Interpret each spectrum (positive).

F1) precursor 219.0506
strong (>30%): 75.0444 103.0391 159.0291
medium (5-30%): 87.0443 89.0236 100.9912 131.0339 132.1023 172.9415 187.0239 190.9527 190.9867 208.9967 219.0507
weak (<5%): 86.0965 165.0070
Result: Tentative composition C8H11O7+. Confidence 0.70. Elutes at 0.7 min.
Annotated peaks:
219.0507 C8H11O7+ (precursor)
187.0239 C7H7O6+ (CH4O lost)
159.0291 C6H7O5+ (C2H4O2 lost)
131.0339 C5H7O4+ (C3H4O3 lost)
103.0391 C4H7O3+
89.0236 C3H5O3+
87.0443 C4H7O2+
75.0444 C3H7O2+

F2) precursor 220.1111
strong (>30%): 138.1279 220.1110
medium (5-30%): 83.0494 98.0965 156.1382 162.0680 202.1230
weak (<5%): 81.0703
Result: By mass alone: 138.1279 C9H16N+, 98.0965 C6H12N+, 83.0494 C5H7O+. Formula: undetermined. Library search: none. Elutes at 1.8 min.

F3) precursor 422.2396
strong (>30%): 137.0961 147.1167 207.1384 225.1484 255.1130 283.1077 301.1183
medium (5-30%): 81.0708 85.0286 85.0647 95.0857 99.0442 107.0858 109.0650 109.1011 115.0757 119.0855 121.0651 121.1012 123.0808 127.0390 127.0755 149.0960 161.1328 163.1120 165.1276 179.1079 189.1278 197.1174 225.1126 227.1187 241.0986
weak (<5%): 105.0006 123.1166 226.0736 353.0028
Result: By mass alone: 165.1276 C11H17O+, 163.1120 C11H15O+, 161.1328 C12H17+, 147.1167 C11H15+, 137.0961 C9H13O+, 127.0755 C7H11O2+, 127.0390 C6H7O3+, 123.0808 C8H11O+, 121.1012 C9H13+, 121.0651 C8H9O+, 119.0855 C9H11+, 115.0757 C6H11O2+, 109.1011 C8H13+, 109.0650 C7H9O+, 107.0858 C8H11+, 99.0442 C5H7O2+, 95.0857 C7H11+, 85.0647 C5H9O+, 85.0286 C4H5O2+. Formula: undetermined. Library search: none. Elutes at 1.9 min.

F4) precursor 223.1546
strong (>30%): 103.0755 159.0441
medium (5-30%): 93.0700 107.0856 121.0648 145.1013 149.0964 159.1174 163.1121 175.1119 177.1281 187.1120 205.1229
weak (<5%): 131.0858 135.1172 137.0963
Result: [M+H]+ of C10H22O5; probably Tetraglyme, COCCOCCOCCOCCOC or a near isomer. Confidence 0.76. Elutes at 2.0 min.
Ranked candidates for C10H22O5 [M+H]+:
Tetraglyme, COCCOCCOCCOCCOC, p=49%
none of these, p=51%
Annotated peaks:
137.0963 C9H13O+ (CH10O4 lost)
121.0648 C8H9O+
107.0856 C8H11+
103.0755 C5H11O2+
93.0700 C7H9+

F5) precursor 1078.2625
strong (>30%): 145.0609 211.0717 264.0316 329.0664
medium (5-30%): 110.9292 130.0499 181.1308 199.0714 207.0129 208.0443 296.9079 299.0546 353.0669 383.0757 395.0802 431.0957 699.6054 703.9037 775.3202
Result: By mass alone: 145.0609 C5H9N2O3+, 130.0499 C5H8NO3+. Formula: undetermined. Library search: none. Elutes at 2.2 min.

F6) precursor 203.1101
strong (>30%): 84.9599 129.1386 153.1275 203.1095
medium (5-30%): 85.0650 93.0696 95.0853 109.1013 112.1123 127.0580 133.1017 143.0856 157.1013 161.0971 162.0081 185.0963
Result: By mass alone: 153.1275 C10H17O+, 129.1386 C7H17N2+, 109.1013 C8H13+, 95.0853 C7H11+, 85.0650 C5H9O+. Formula: undetermined. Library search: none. Elutes at 2.2 min.

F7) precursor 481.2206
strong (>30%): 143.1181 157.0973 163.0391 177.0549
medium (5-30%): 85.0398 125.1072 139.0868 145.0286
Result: By mass alone: 157.0973 C7H13N2O2+, 143.1181 C7H15N2O+, 139.0868 C7H11N2O+, 125.1072 C7H13N2+, 85.0398 C3H5N2O+. Formula: undetermined. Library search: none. Elutes at 2.4 min.

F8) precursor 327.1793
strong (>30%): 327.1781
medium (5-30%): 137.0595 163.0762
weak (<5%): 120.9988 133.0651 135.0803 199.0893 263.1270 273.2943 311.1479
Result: Candidate ion formulas, none certain: C17H27O6+ (78% of fragment height). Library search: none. Elutes at 2.8 min.

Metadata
Source: Cucumis melo
Acquired on: Q Exactive
Material: leaf 4
Treatment: uninoculated control
Title: bacterized plants
